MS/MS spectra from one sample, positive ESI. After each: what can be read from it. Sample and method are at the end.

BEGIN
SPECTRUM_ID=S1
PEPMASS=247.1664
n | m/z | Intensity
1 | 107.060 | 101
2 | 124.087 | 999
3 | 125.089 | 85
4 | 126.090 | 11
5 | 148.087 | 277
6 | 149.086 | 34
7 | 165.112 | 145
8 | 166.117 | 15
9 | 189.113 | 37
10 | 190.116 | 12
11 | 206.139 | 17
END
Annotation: Best ion formula, uncertain: C12H19N6+. Eluted at 856 s.
Assigned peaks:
107.060 C6H7N2+
124.087 C6H10N3+
148.087 C8H10N3+
165.112 C8H13N4+

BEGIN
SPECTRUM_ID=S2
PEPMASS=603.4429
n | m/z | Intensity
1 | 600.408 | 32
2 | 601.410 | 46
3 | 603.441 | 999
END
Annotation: Best ion formula, uncertain: C31H64NaO9+. A better scan would help confirm this. Eluted at 594 s.

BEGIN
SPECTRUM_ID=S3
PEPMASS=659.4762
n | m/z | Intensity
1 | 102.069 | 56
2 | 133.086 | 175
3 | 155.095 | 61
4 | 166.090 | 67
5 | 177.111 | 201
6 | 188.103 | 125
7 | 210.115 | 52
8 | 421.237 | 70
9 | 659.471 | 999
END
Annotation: Tentatively CCCCCCCCCCCCCCCCCC(=O)OCCOCCOCCOCCOCCOCCOCCOCCO or a related isomer (C34H68O10, [M+Na]+). A better scan would help confirm this. Eluted at 651 s.
Assigned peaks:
421.237 C18H38NaO9+
659.471 C34H68NaO10+ precursor
Ranked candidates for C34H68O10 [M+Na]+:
CCCCCCCCCCCCCCCCCC(=O)OCCOCCOCCOCCOCCOCCOCCOCCO, p=0.60
other, p=0.40

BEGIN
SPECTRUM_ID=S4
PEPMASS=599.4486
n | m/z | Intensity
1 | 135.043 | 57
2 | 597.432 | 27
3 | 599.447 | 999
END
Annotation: Likely formula C32H64O8 ([M+Na]+, ion C32H64NaO8+). Another ion of the same compound would help confirm this. Eluted at 642 s.

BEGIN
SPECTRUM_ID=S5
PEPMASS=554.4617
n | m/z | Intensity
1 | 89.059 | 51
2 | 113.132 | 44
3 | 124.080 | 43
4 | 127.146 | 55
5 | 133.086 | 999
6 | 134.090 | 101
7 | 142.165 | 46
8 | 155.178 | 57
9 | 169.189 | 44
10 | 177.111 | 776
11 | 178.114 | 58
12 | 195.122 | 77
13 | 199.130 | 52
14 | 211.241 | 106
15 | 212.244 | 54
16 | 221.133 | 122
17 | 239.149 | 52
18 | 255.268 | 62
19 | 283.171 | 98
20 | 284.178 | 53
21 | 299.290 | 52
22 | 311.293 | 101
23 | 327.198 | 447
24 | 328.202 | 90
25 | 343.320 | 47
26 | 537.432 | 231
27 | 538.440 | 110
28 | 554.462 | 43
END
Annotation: Tentatively CCCCCCCCCCCCCCCOCCOCCOCCOCCOCCOCCOCCO or a related isomer (C29H60O8, [M+NH4]+). Likely class: Organooxygen compounds. Eluted at 609 s.
Assigned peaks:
113.132 C8H17+
155.178 C11H23+
195.122 C8H19O5+
199.130 C11H19O3+
211.241 C15H31+
239.149 C10H23O6+
255.268 C17H35O+
327.198 C14H31O8+
537.432 C29H61O8+
554.462 C29H64NO8+ precursor
Ranked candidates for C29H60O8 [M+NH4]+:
CCCCCCCCCCCCCCCOCCOCCOCCOCCOCCOCCOCCO, p=0.54
other, p=0.46

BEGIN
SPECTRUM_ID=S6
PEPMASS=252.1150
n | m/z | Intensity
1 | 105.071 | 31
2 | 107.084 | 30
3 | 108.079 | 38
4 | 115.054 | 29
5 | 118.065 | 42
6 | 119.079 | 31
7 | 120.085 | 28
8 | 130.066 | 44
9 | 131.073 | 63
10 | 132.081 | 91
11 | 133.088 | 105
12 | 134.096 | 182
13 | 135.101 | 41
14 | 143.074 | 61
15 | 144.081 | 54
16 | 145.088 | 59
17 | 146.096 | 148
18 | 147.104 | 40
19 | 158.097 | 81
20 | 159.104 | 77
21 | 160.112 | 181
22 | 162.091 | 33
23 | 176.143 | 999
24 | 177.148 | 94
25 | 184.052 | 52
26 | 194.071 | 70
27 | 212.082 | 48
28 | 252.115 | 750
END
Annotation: By mass alone: 132.081 C9H10N+. Tentative formulas, best first: C14H19ClNO+, score 0.37. Eluted at 853 s.

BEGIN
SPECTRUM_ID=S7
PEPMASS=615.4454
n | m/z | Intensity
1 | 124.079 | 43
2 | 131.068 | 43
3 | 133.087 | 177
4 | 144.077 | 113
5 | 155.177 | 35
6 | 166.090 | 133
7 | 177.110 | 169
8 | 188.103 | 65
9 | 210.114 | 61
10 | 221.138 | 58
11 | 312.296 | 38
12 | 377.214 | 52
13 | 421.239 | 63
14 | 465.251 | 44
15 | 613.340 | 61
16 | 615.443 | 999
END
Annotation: Tentatively CCCCCCCCCCCCCCCCCC(=O)OCCOCCOCCOCCOCCOCCOCCO or a related isomer (C32H64O9, [M+Na]+). Another ion of the same compound would help confirm this. Eluted at 653 s.

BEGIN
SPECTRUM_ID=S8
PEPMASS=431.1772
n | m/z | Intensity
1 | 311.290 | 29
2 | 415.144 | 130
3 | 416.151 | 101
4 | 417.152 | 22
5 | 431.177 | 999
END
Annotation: [M+H]+ of C26H26N2O2S; best candidate, uncertain: CC(C)(C)c1ccc2oc(-c3ccc(-c4nc5cc(C(C)(C)C)ccc5o4)s3)nc2c1. Likely class: Benzoxazoles. Eluted at 677 s.
Assigned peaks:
415.144 C25H23N2O2S+
431.177 C26H27N2O2S+ precursor
Ranked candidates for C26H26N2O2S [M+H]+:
CC(C)(C)c1ccc2oc(-c3ccc(-c4nc5cc(C(C)(C)C)ccc5o4)s3)nc2c1, p=0.58
CC1(C)CCN2CCC(C)(C)c3c2c1cc1cc(-c2nc4ccccc4s2)c(=O)oc31, p=0.05
other, p=0.37

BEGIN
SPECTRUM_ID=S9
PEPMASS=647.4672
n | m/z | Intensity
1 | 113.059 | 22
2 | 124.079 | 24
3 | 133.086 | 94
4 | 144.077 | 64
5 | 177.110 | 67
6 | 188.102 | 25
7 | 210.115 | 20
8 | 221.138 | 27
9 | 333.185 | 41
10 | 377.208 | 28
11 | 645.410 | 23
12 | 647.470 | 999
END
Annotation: Best ion formula, uncertain: C33H68NaO10+. A better scan would help confirm this. Eluted at 600 s.

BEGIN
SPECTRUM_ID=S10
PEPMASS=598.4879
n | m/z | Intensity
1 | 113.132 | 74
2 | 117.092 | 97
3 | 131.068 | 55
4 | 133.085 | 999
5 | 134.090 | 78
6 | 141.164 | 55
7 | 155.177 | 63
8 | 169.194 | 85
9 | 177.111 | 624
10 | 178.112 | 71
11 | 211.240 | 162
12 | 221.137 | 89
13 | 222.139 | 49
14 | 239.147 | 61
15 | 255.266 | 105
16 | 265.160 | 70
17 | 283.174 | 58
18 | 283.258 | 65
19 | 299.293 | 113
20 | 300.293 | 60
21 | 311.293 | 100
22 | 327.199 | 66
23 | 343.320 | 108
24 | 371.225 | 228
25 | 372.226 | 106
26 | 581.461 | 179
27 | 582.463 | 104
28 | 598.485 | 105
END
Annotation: Tentatively CCCCCCCCCCCCCCCOCCOCCOCCOCCOCCOCCOCCOCCO or a related isomer (C31H64O9, [M+NH4]+). Eluted at 606 s.
Assigned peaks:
113.132 C8H17+
117.092 C6H13O2+
141.164 C10H21+
169.194 C12H25+
211.240 C15H31+
239.147 C10H23O6+
255.266 C17H35O+
283.174 C12H27O7+
299.293 C19H39O2+
311.293 C20H39O2+
327.199 C14H31O8+
371.225 C16H35O9+
581.461 C31H65O9+
582.463 C30H64NO9+
598.485 C31H68NO9+ precursor
Ranked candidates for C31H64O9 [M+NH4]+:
CCCCCCCCCCCCCCCOCCOCCOCCOCCOCCOCCOCCOCCO, p=0.41
other, p=0.59

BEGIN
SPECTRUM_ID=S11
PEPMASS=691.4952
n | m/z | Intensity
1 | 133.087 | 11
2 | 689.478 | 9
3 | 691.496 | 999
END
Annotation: Likely formula C35H72O11 ([M+Na]+, ion C35H72NaO11+). Another ion of the same compound would help confirm this. Eluted at 603 s.
Assigned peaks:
133.087 C6H13O3+
691.496 C35H72NaO11+ precursor

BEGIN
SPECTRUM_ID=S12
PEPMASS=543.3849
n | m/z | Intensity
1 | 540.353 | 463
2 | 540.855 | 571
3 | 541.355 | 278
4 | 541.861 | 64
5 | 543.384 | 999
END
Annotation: Composition C28H56NaO8+; not identified further. Another ion of the same compound would help confirm this. Much of the strong signal is not assigned to this ion. Eluted at 609 s.

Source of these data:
Study organism: Homo sapiens
Acquired on: maXis
Run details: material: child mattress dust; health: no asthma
Title: Mattress Dust
MassIVE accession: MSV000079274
